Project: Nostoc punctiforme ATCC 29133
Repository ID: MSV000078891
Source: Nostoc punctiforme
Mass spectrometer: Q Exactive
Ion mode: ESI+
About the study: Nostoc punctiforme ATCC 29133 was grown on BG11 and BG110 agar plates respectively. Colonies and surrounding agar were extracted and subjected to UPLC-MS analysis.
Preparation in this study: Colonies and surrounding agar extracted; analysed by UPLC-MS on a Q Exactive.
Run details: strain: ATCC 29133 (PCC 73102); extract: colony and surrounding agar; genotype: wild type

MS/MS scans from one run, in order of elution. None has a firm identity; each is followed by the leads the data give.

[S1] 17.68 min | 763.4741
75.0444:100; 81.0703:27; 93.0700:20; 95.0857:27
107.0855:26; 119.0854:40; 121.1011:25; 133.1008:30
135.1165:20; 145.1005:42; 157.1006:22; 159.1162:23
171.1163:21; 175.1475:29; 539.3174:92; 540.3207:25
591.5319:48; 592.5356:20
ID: By mass alone: 135.1165 C10H15+, 133.1008 C10H13+, 121.1011 C9H13+, 119.0854 C9H11+, 107.0855 C8H11+, 95.0857 C7H11+, 93.0700 C7H9+, 81.0703 C6H9+, 75.0444 C3H7O2+.

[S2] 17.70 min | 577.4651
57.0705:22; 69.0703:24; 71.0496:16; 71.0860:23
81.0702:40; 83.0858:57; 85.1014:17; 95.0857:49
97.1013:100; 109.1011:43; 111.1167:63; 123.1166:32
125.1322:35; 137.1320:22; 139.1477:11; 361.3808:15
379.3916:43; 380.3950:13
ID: By mass alone: 125.1322 C9H17+, 123.1166 C9H15+, 111.1167 C8H15+, 109.1011 C8H13+, 97.1013 C7H13+, 95.0857 C7H11+, 85.1014 C6H13+, 83.0858 C6H11+, 81.0702 C6H9+, 71.0860 C5H11+, 71.0496 C4H7O+, 69.0703 C5H9+, 57.0705 C4H9+.

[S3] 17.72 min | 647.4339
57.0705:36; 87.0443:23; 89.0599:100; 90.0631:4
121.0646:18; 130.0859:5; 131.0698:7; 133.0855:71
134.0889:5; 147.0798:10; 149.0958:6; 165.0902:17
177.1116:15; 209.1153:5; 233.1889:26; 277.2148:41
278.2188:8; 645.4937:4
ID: By mass alone: 89.0599 C4H9O2+, 87.0443 C4H7O2+, 57.0705 C4H9+.

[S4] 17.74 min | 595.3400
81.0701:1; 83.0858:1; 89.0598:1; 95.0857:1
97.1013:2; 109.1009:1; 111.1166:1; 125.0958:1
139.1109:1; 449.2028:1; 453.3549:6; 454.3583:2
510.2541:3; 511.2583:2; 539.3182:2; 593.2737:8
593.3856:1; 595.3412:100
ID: By mass alone: 111.1166 C8H15+, 109.1009 C8H13+, 97.1013 C7H13+, 95.0857 C7H11+, 89.0598 C4H9O2+, 83.0858 C6H11+, 81.0701 C6H9+.

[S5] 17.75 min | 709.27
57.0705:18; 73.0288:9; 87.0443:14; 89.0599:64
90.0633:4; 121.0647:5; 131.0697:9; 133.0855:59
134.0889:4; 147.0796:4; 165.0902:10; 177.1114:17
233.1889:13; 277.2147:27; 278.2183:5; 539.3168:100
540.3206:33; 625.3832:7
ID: By mass alone: 89.0599 C4H9O2+, 87.0443 C4H7O2+, 73.0288 C3H5O2+, 57.0705 C4H9+.

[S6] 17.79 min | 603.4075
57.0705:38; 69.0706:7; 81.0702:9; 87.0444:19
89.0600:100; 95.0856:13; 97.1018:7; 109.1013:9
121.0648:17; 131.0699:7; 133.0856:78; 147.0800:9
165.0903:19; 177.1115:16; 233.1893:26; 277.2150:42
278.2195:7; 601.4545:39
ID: By mass alone: 109.1013 C8H13+, 97.1018 C7H13+, 95.0856 C7H11+, 89.0600 C4H9O2+, 87.0444 C4H7O2+, 81.0702 C6H9+, 69.0706 C5H9+, 57.0705 C4H9+.

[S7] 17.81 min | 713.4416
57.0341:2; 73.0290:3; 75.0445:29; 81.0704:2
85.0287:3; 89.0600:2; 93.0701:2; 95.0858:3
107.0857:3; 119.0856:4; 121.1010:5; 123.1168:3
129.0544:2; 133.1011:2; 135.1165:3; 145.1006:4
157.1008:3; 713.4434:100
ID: By mass alone: 157.1008 C12H13+, 135.1165 C10H15+, 133.1011 C10H13+, 123.1168 C9H15+, 121.1010 C9H13+, 119.0856 C9H11+, 107.0857 C8H11+, 95.0858 C7H11+, 93.0701 C7H9+, 89.0600 C4H9O2+, 85.0287 C4H5O2+, 81.0704 C6H9+, 75.0445 C3H7O2+, 73.0290 C3H5O2+, 57.0341 C3H5O+.

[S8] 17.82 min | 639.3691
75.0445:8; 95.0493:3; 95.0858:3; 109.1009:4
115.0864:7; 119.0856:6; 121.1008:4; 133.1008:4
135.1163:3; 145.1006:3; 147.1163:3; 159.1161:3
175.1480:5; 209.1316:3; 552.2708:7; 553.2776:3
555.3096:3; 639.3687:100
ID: By mass alone: 121.1008 C9H13+, 119.0856 C9H11+, 115.0864 C5H11N2O+, 109.1009 C8H13+, 95.0858 C7H11+, 95.0493 C6H7O+, 75.0445 C3H7O2+.
